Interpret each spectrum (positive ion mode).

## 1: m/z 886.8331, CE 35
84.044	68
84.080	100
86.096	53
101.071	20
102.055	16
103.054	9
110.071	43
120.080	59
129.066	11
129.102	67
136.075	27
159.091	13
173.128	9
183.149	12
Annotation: Formula: undetermined. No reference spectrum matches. RT = 478 s

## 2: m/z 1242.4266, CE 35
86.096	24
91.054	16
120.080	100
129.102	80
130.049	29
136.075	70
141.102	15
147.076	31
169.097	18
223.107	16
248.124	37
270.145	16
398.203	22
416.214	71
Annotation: Formula: undetermined. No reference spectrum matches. The spectrum may be mixed. RT = 484 s

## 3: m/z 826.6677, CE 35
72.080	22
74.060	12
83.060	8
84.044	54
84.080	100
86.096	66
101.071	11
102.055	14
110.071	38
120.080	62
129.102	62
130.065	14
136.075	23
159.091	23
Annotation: Formula: undetermined. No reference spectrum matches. RT = 480 s

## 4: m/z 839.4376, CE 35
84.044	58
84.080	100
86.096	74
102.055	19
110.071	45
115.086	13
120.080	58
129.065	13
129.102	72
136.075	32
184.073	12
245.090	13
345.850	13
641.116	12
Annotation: Formula: undetermined. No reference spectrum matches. RT = 482 s

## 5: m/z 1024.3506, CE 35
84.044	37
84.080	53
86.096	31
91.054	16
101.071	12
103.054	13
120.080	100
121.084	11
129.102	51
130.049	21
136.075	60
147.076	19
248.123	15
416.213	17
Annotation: Formula: undetermined. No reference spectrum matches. The spectrum may be mixed. RT = 483 s

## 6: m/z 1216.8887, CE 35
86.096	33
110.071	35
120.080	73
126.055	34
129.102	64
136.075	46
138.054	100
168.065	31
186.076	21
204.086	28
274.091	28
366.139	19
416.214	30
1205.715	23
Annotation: Formula: undetermined. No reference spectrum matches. RT = 481 s

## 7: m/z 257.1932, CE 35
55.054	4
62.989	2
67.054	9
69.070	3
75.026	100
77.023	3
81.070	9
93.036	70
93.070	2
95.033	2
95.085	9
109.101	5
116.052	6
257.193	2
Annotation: Reads as aluminium adduct ion (AlC13H28NO2+). Confidence 0.63. RT = 482 s

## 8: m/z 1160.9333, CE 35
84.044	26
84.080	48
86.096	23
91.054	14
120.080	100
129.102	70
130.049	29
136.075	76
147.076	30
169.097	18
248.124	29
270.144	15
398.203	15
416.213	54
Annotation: Formula: undetermined. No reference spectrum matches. The spectrum may be mixed. RT = 483 s

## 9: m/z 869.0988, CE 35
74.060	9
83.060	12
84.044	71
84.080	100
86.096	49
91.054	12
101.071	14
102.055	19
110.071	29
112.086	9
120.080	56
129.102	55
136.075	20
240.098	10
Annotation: Formula: undetermined. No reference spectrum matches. RT = 481 s

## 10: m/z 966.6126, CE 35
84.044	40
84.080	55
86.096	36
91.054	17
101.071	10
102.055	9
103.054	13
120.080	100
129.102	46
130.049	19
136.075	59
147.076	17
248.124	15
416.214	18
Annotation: Formula: undetermined. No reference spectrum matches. The spectrum may be mixed. RT = 484 s

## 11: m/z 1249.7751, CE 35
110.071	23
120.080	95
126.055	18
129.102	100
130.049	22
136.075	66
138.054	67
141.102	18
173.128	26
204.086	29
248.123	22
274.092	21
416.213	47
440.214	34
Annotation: Formula: undetermined. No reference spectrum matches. RT = 481 s

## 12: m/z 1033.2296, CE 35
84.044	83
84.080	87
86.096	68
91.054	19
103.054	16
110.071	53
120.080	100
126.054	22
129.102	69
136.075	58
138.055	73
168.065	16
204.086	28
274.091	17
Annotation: Formula: undetermined. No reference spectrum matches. RT = 480 s

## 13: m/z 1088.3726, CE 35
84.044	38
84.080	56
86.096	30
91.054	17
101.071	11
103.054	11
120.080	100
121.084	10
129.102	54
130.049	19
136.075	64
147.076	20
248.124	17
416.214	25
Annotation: Formula: undetermined. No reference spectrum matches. The spectrum may be mixed. RT = 483 s

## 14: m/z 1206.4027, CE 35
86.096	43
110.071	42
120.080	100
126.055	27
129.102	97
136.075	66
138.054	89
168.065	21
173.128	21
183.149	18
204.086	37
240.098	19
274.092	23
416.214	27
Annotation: Formula: undetermined. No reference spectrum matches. RT = 477 s

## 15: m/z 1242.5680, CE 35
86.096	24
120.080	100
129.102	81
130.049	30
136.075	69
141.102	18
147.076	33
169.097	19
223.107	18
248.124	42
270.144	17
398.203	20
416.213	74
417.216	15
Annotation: Formula: undetermined. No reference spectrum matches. The spectrum may be mixed. RT = 483 s

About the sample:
Source: Homo sapiens
Mass spectrometer: Thermo Orbitrap Fusion Lumos Tribrid
Clinical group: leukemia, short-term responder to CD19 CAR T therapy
Method: reversed-phase positive
Time: day 28 after CAR T infusion
Material: bone marrow serum
Treatment: CD19 CAR T cell therapy
This injection: sample source: Bone marrow serum
Dataset: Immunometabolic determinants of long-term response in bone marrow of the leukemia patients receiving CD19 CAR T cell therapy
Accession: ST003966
